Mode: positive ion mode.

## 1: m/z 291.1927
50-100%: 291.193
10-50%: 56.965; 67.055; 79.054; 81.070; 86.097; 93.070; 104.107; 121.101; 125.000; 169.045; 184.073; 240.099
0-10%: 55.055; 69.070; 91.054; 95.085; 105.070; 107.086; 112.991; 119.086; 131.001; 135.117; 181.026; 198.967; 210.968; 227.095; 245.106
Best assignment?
Low-mass fragments fit 121.101 C9H13+, 104.107 C5H14NO+, 93.070 C7H9+, 86.097 C5H12N+, 67.055 C5H7+. No formula scored well. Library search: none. Retention 6.0 min.

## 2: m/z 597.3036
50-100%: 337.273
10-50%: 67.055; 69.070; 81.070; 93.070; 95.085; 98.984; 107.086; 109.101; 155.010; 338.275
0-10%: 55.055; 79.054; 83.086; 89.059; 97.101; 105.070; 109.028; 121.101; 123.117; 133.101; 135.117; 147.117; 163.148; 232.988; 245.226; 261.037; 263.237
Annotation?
A weak lead: LPI 18:2, C27H49O12P, [M+H]+. Retention 5.9 min.

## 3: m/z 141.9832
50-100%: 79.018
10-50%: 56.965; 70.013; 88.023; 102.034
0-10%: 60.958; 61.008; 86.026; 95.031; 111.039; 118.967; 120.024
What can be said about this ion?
Low-mass fragments fit 79.018 C5H3O+. No formula scored well. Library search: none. Retention 5.8 min.

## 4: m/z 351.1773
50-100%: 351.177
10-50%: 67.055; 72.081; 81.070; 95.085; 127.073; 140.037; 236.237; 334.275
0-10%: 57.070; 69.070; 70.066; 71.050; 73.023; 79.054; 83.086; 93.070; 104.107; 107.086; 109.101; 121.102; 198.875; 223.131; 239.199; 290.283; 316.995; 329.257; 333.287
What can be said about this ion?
Low-mass fragments fit 107.086 C8H11+, 95.085 C7H11+, 81.070 C6H9+, 72.081 C4H10N+, 67.055 C5H7+. No formula scored well. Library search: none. Retention 5.9 min.

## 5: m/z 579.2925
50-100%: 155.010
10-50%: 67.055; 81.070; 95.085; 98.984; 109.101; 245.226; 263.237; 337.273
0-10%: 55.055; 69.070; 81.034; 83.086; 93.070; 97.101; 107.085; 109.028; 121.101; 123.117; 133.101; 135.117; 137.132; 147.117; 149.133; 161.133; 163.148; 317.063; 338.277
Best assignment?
Tentative composition C27H48O11P+. Class: Glycerophospholipids. Retention 5.9 min.

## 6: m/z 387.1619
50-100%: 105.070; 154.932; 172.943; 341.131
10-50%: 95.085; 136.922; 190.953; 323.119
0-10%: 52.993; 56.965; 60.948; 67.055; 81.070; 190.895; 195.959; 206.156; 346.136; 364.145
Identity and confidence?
Low-mass fragments fit 105.070 C8H9+, 95.085 C7H11+, 81.070 C6H9+, 67.055 C5H7+. No formula scored well. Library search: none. Retention 5.8 min.

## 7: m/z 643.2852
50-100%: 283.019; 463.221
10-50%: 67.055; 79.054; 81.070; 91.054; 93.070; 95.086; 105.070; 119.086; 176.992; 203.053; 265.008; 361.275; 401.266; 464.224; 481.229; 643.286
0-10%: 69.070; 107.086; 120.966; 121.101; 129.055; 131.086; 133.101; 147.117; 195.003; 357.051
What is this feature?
Precursor loses C6H12O6 to 463.221. A weak lead: LPI 20:4, C29H49O12P, [M+Na]+. Retention 5.9 min.

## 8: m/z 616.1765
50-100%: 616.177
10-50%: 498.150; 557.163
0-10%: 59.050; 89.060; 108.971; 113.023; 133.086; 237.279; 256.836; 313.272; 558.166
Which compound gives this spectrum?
Low-mass fragments fit 133.086 C6H13O3+, 89.060 C4H9O2+, 59.050 C3H7O+. No formula scored well. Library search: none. Retention 5.9 min.

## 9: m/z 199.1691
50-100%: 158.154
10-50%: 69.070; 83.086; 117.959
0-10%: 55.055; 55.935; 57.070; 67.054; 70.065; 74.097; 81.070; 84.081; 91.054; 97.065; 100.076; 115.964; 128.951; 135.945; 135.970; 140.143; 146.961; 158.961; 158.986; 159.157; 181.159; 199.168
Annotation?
Likely formula C12H22O2 ([M+H]+, ion C12H23O2+). Some main peaks are unassigned, so the spectrum may be mixed. Retention 5.8 min.

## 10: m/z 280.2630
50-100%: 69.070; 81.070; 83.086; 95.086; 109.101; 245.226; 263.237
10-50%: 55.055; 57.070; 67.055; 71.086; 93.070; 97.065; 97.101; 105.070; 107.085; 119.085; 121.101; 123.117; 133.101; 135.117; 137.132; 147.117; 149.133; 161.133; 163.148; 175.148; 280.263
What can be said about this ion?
Precursor loses NH3 to 263.237, H2O + NH3 to 245.226. Composition C18H34NO+; not identified further. Class: Fatty Acyls. Retention 5.9 min.

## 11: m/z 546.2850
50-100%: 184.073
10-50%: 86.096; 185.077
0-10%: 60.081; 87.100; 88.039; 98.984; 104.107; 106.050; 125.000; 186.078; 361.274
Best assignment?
A weak lead: LPS 20:4, C26H44NO9P, [M+H]+. Retention 6.0 min.

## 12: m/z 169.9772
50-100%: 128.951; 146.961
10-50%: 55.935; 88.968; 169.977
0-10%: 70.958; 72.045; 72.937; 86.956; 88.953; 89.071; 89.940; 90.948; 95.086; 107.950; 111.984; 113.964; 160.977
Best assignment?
Reads as inorganic or metal-containing ion. Retention 5.9 min.

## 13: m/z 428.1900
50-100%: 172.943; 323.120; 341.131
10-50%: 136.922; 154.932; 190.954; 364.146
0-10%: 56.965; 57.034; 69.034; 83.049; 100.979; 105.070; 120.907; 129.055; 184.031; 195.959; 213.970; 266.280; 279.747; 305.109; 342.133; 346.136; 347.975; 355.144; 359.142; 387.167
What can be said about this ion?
Low-mass fragments fit 129.055 C6H9O3+, 105.070 C8H9+. No formula scored well. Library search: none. Retention 5.8 min.

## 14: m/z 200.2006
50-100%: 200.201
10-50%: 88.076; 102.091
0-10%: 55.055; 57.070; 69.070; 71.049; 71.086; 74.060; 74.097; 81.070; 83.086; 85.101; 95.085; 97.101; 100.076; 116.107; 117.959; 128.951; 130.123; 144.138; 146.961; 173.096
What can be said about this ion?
[M+H]+ of C12H25NO; probably Dodecanamide, CCCCCCCCCCCC(N)=O or a near isomer. Class: Fatty Acyls. Retention 6.0 min.
Candidates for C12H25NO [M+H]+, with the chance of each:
Dodecanamide, CCCCCCCCCCCC(N)=O 76%
none of these 24%

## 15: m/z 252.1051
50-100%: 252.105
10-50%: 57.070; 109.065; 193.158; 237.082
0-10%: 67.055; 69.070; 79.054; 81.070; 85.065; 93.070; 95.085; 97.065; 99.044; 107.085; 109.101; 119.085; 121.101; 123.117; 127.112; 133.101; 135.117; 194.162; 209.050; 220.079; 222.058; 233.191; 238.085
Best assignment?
Precursor loses CH4O to 220.079. Tentative composition C13H18NO2S+. Retention 6.0 min.

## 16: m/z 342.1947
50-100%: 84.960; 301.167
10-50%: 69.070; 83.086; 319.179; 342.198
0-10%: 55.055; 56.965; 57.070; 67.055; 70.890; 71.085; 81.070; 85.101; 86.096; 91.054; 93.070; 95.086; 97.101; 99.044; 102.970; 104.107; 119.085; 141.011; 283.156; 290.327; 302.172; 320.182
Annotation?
Low-mass fragments fit 97.101 C7H13+, 83.086 C6H11+, 69.070 C5H9+. No formula scored well. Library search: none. Retention 6.0 min.

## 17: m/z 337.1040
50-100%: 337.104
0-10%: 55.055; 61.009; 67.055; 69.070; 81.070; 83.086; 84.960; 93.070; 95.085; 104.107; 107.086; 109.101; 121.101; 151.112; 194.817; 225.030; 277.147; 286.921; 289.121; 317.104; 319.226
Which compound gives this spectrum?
Tentative composition C18H18NaO5+. Retention 5.8 min.

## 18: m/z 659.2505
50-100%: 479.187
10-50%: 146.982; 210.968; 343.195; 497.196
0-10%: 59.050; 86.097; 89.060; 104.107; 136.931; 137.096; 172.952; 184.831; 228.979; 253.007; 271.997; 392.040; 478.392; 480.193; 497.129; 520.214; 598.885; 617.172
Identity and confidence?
Precursor loses C6H12O6 to 479.187. Low-mass fragments fit 86.097 C5H12N+. No formula scored well. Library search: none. Retention 5.9 min.

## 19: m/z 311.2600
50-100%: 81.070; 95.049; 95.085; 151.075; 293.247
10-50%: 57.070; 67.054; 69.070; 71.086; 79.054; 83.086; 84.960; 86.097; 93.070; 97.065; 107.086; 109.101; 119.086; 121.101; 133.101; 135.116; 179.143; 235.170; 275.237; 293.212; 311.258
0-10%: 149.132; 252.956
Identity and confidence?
Low-mass fragments fit 121.101 C9H13+, 109.101 C8H13+, 95.085 C7H11+, 95.049 C6H7O+, 81.070 C6H9+. No formula scored well. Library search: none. Retention 5.8 min.

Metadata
Species: Mus musculus
Acquired on: Q Exactive
Preparation in this study: Serum extracted with methanol-water (4:1), with sulfonamide internal standards; reverse-phase C18 LC, Q Exactive, positive electrospray.
Method: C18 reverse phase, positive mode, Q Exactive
Treatment: control (no sleep deprivation)
Strain: C57BL/6N
Material: serum
Health: healthy
Extract: methanol-water (4:1)
Data set: ONR Primary - plasma
